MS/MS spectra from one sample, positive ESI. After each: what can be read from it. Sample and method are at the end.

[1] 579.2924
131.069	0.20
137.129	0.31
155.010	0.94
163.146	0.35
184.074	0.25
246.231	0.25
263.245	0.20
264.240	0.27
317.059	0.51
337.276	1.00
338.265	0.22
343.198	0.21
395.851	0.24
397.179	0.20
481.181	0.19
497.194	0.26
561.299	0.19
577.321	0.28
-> The ion is C27H48O11P+. This ion alone may not settle the call. Eluted at 7.9 min.

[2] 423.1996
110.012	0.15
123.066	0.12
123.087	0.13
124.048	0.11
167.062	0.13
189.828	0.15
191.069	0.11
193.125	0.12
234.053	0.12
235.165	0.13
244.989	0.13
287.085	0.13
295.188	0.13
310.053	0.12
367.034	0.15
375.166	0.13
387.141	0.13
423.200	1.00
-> Ion formula probably C20H32NaO8+. This ion alone may not settle the call. Eluted at 7.3 min.

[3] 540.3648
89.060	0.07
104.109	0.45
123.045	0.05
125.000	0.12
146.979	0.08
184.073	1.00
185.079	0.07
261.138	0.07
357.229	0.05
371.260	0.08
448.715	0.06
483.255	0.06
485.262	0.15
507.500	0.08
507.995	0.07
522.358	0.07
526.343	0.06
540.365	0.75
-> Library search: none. No formula scored well. By mass alone: 123.045 C7H7O2+, 89.060 C4H9O2+. Eluted at 8.5 min.

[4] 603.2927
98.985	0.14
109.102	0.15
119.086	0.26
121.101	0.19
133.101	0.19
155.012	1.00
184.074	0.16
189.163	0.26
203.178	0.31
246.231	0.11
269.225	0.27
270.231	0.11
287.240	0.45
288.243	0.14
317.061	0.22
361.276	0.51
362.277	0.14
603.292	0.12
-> Tentatively the lipid LPI 20:4 (C29H49O12P, [M+H-H2O]+). This ion alone may not settle the call. Confidence 0.51. Eluted at 8.0 min.

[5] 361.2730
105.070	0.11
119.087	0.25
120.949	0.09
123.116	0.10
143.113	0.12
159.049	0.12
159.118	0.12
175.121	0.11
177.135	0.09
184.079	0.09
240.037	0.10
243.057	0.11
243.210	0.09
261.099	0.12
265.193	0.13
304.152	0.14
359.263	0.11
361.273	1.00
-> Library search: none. No formula scored well. By mass alone: 159.118 C12H15+, 119.087 C9H11+, 105.070 C8H9+. Eluted at 7.8 min.

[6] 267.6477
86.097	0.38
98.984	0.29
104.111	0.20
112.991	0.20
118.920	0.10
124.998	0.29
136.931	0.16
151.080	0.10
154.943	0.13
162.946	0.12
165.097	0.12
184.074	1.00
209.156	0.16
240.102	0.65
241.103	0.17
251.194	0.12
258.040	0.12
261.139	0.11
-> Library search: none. No formula scored well. Eluted at 8.3 min.

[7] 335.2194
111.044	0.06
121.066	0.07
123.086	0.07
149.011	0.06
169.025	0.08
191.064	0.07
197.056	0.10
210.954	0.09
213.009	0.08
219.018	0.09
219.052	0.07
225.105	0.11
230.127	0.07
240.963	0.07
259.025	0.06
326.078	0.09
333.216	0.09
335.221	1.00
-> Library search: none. No formula scored well. By mass alone: 121.066 C8H9O+. Eluted at 7.1 min.

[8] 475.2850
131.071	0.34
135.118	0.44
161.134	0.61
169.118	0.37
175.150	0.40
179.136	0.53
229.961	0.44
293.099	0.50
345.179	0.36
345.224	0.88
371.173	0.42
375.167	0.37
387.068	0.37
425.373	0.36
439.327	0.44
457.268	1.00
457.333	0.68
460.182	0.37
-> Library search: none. No formula scored well. By mass alone: 135.118 C10H15+, 131.071 C6H11O3+. Eluted at 7.1 min.

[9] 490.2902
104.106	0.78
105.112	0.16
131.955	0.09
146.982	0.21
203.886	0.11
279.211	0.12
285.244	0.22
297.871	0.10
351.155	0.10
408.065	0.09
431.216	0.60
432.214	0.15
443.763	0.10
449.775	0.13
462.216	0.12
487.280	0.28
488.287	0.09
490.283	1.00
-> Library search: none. No formula scored well. Eluted at 7.6 min.

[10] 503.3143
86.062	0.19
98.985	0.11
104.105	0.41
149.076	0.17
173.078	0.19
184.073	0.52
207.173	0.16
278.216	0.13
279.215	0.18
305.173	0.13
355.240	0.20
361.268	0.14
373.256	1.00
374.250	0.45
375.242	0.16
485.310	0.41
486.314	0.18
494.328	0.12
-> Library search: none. No formula scored well. Eluted at 7.9 min.

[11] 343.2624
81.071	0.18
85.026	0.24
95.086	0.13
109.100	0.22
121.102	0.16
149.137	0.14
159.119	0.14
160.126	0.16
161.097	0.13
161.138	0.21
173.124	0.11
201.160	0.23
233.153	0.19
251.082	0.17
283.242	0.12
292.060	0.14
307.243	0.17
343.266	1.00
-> Ion formula probably C23H35O2+. A better scan would help confirm this. Eluted at 7.0 min.

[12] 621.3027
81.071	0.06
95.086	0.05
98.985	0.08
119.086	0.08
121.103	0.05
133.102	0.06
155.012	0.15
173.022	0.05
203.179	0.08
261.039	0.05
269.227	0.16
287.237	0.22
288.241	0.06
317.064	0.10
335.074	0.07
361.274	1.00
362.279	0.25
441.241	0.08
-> Probably LPI 20:4, C29H49O12P, as [M+H]+. Confidence 0.88. Eluted at 8.0 min.

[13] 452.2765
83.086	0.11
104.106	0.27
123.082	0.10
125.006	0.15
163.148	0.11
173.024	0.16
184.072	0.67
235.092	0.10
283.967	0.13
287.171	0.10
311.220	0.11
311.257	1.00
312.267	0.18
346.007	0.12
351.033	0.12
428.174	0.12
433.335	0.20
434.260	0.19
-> The ion is C21H43NO7P+. A better scan would help confirm this. Eluted at 7.8 min.

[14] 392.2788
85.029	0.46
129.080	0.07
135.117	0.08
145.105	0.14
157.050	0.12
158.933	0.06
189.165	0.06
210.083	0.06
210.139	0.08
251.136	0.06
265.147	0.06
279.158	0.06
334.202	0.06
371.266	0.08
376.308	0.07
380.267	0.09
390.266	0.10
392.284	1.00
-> Likely formula C23H37NO4 ([M+H]+, ion C23H38NO4+). Eluted at 7.2 min.

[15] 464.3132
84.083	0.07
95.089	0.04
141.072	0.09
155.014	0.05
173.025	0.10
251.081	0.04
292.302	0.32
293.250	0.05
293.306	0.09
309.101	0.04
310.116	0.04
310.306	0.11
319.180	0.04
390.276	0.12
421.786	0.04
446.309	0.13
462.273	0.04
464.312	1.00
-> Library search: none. No formula scored well. Eluted at 8.7 min.

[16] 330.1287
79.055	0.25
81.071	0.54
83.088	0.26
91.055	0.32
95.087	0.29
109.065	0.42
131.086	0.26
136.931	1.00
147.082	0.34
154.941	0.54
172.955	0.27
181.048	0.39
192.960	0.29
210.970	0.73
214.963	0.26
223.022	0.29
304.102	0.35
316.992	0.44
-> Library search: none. No formula scored well. By mass alone: 131.086 C10H11+, 109.065 C7H9O+, 91.055 C7H7+, 81.071 C6H9+, 79.055 C6H7+. Possible markers: 91.055 (benzyl or tropylium). Eluted at 8.0 min.

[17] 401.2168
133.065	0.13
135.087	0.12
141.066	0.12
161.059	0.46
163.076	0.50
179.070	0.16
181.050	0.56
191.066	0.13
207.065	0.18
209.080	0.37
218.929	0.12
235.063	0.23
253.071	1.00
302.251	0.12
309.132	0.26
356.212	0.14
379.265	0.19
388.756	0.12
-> Assigned ions: 207.065 C11H11O4+, 181.050 C9H9O4+, 179.070 C10H11O3+, 163.076 C10H11O2+. Ion formula probably C20H33O8+. Eluted at 7.3 min.

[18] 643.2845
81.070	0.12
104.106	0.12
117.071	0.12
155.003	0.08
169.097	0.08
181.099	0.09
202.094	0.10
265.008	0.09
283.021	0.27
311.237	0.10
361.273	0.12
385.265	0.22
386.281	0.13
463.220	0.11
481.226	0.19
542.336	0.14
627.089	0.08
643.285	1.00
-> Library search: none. No formula scored well. By mass alone: 81.070 C6H9+. Eluted at 8.0 min.

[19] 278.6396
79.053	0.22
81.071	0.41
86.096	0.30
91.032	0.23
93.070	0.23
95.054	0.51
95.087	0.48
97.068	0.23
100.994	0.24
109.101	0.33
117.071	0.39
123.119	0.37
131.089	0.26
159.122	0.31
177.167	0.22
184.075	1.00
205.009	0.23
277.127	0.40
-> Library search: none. No formula scored well. Eluted at 7.7 min.

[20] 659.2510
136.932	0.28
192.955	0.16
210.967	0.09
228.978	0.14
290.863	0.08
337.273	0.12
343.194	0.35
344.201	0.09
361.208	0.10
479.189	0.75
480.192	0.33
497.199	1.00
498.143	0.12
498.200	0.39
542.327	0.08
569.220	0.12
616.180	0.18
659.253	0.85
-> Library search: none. No formula scored well. Losses from the precursor: C6H10O5 to 497.199, C6H12O6 to 479.189. Eluted at 8.0 min.

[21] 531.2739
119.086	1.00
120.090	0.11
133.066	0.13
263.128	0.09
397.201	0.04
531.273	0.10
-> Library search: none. Ranked ion formulas (unconfirmed): C25H43N2O8S+, score 0.32. By mass alone: 119.086 C9H11+. Eluted at 7.5 min.

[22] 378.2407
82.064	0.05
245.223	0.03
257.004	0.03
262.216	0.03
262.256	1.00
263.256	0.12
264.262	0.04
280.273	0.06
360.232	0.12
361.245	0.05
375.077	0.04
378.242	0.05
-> The ion is C18H37NO5P+. Some main peaks are unassigned, so the spectrum may be mixed. Eluted at 7.1 min.

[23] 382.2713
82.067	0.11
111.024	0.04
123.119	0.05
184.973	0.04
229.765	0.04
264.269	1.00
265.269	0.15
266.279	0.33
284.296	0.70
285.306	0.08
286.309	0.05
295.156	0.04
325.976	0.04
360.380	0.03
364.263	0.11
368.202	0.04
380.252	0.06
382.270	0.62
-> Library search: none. No formula scored well. Losses from the precursor: H2O to 364.263, H3PO4 to 284.296. Eluted at 7.7 min.

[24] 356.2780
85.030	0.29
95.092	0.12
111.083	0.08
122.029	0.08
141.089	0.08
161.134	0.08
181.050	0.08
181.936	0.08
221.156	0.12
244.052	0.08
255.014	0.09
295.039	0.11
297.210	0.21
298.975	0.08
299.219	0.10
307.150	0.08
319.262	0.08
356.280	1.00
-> Ion formula probably C20H38NO4+. A better scan would help confirm this. Eluted at 7.2 min.

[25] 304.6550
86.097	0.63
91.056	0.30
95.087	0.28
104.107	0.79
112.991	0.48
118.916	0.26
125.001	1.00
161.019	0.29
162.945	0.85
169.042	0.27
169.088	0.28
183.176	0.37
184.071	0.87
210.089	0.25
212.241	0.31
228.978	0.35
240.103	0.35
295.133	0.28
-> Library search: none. No formula scored well. By mass alone: 86.097 C5H12N+. Eluted at 8.3 min.

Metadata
Organism or sample type: Mus musculus
Acquired on: maXis 4G
Study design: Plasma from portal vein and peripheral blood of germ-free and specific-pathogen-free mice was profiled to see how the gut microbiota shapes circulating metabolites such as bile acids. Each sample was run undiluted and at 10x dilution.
Setting: specific-pathogen-free
Material: peripheral blood plasma
Extract: methanol
Dose: undiluted
Title: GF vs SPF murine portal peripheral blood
Keywords: blood, mouse, bile acids, portal, peripheral, SPF
MassIVE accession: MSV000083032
